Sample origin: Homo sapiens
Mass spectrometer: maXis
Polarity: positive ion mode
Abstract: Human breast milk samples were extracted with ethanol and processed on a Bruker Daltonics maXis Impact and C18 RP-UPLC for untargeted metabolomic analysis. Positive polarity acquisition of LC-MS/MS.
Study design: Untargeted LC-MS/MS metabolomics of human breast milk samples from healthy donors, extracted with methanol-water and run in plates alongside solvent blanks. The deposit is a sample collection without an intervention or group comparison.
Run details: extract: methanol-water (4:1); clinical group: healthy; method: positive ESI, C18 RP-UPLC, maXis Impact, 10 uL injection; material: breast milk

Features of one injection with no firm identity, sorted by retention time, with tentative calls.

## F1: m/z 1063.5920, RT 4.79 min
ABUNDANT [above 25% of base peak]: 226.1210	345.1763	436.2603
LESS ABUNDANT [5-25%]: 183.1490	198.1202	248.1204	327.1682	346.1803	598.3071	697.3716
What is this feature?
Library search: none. Formula: undetermined.

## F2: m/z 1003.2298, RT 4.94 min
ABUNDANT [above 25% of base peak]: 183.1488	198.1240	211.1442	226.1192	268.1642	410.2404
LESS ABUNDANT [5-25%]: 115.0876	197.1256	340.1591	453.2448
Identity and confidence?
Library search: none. Formula: undetermined.

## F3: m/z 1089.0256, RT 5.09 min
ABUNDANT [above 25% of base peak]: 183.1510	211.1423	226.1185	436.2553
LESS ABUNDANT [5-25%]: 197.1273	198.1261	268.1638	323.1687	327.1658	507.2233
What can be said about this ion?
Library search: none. Formula: undetermined.

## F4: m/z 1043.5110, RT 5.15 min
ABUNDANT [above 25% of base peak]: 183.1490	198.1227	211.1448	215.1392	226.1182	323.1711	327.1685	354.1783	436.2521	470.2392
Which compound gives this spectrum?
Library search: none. Formula: undetermined.

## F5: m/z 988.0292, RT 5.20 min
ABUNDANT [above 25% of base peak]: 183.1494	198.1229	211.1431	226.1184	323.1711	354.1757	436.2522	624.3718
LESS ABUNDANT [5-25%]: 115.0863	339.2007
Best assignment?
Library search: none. Formula: undetermined. Small ions: 115.0863 C5H11N2O+.
